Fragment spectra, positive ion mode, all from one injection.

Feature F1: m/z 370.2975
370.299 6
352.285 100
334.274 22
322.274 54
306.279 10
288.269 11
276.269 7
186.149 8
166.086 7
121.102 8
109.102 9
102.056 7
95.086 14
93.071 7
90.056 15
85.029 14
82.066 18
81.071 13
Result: Best ion formula, uncertain: C21H40NO4+. (p = 0.79). RT = 8.6 min.
Fragment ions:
  370.299 precursor
  352.285 C21H38NO3+ loss of H2O
  334.274 C21H36NO2+ loss of 2 H2O
  322.274 C20H36NO2+ loss of CH4O2
  306.279 C20H36NO+ loss of CH2O2 + H2O
  288.269 C20H34N+ loss of CH6O4
  276.269 C19H34N+ loss of C2H6O4
  186.149 C10H20NO2+
  166.086 C9H12NO2+
  121.102 C9H13+
  109.102 C8H13+
  102.056 C4H8NO2+
  95.086 C7H11+
  93.071 C7H9+
  90.056 C3H8NO2+
  85.029 C4H5O2+
  82.066 C5H8N+
  81.071 C6H9+

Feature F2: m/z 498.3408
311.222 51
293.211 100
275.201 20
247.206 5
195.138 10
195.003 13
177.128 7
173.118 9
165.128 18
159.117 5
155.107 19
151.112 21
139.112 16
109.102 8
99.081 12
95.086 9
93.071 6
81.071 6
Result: Best ion formula, uncertain: C27H48NO7+. (p = 0.89). RT = 8.7 min.
Fragment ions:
  311.222 C18H31O4+
  293.211 C18H29O3+
  275.201 C18H27O2+
  247.206 C17H27O+
  195.138 C12H19O2+
  177.128 C12H17O+
  173.118 C9H17O3+
  165.128 C11H17O+
  159.117 C12H15+
  155.107 C9H15O2+
  151.112 C10H15O+
  139.112 C9H15O+
  109.102 C8H13+
  99.081 C6H11O+
  95.086 C7H11+
  93.071 C7H9+
  81.071 C6H9+

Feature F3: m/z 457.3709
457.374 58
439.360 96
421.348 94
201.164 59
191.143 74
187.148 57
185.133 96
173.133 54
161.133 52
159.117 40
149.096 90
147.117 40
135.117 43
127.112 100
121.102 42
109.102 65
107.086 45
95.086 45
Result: Precursor loses H2O to 439.360. Candidate ion formulas, none certain: C27H53O3S+ (94% of fragment height). If right, neutral C27H52O3S, [M+H]+. Assuming C27H53O3S+: fragments: 439.360 C27H51O2S+, 201.164 C15H21+, 191.143 C13H19O+, 187.148 C14H19+, 185.133 C14H17+, 173.133 C13H17+, 161.133 C12H17+, 159.117 C12H15+, 149.096 C10H13O+, 147.117 C11H15+, 135.117 C10H15+, 127.112 C8H15O+, 121.102 C9H13+, 109.102 C8H13+, 107.086 C8H11+, 95.086 C7H11+. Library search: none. RT = 8.5 min

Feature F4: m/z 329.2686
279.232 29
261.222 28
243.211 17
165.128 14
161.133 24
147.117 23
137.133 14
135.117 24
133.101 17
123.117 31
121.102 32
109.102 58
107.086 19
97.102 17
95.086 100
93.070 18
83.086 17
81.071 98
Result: Tentatively the lipid FA 18:1;O2 methyl ester (C19H36O4, [M+H]+). (p = 0.58). RT = 8.6 min.
Fragment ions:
  279.232 C18H31O2+ loss of CH6O2
  261.222 C18H29O+ loss of CH8O3
  243.211 C18H27+ loss of CH10O4
  165.128 C11H17O+
  161.133 C12H17+
  147.117 C11H15+
  137.133 C10H17+
  135.117 C10H15+
  133.101 C10H13+
  123.117 C9H15+
  121.102 C9H13+
  109.102 C8H13+
  107.086 C8H11+
  97.102 C7H13+
  95.086 C7H11+
  93.070 C7H9+
  83.086 C6H11+
  81.071 C6H9+

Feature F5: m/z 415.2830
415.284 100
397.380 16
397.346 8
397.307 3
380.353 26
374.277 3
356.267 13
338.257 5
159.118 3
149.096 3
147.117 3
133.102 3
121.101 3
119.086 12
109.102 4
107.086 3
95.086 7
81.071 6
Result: Best ion formula, uncertain: C24H40NaO4+. Another ion of the same compound would help confirm this. RT = 8.7 min

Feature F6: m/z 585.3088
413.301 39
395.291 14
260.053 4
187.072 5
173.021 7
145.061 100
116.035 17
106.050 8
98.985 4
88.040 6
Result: By mass alone: 145.061 C5H9N2O3+, 116.035 C4H6NO3+, 106.050 C3H8NO3+, 88.040 C3H6NO2+. No confident formula. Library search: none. RT = 8.7 min

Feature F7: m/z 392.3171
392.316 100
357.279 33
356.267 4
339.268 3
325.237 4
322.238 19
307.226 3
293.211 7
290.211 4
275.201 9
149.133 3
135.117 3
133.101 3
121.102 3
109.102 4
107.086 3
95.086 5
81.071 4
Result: Best ion formula, uncertain: C24H42NO3+. (p = 0.82). RT = 8.7 min.
Fragment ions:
  392.316 precursor
  357.279 C24H37O2+ loss of H2O + NH3
  339.268 C24H35O+ loss of 2 H2O + NH3
  322.238 C19H32NO3+ loss of C5H10
  307.226 C19H31O3+ loss of C5H11N
  293.211 C18H29O3+ loss of C6H13N
  290.211 C18H28NO2+
  275.201 C18H27O2+
  149.133 C11H17+
  135.117 C10H15+
  133.101 C10H13+
  121.102 C9H13+
  109.102 C8H13+
  107.086 C8H11+
  95.086 C7H11+
  81.071 C6H9+

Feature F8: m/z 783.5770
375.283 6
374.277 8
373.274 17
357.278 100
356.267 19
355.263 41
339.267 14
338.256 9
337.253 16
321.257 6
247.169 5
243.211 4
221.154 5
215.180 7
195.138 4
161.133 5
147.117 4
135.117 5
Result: Best ion formula, uncertain: C48H79O8+. (p = 0.58). RT = 8.7 min.
Structure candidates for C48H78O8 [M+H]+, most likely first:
  CC(CCC(=O)O)C1CCC2C3C(O)CC4CC(OC(=O)CCC(C)C5CCC6C7C(O)CC8CC(O)CCC8(C)C7CC(O)C56C)CCC4(C)C3CCC12C: 0.08
  CC(CCC(=O)OC1CCC2(C)C(C1)CC(O)C1C2CC(O)C2(C)C(C(C)CCC(=O)O)CCC12)C1CCC2C3CCC4CC(O)CCC4(C)C3CC(O)C12C: 0.03
  other: 0.89
Fragment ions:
  373.274 C24H37O3+
  357.278 C24H37O2+
  355.263 C24H35O2+
  337.253 C24H33O+
  321.257 C24H33+
  247.169 C16H23O2+
  243.211 C18H27+
  221.154 C14H21O2+
  215.180 C16H23+
  195.138 C12H19O2+
  161.133 C12H17+
  147.117 C11H15+
  135.117 C10H15+

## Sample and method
Sample origin: Mus musculus
Instrument: Q Exactive
Preparation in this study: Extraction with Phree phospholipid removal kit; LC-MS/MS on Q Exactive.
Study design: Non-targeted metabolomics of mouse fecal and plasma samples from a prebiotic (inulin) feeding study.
Run details: material: feces; extract: Phree phospholipid removal kit; treatment: inulin prebiotic
Title: Plasma and Fecal Samples
Repository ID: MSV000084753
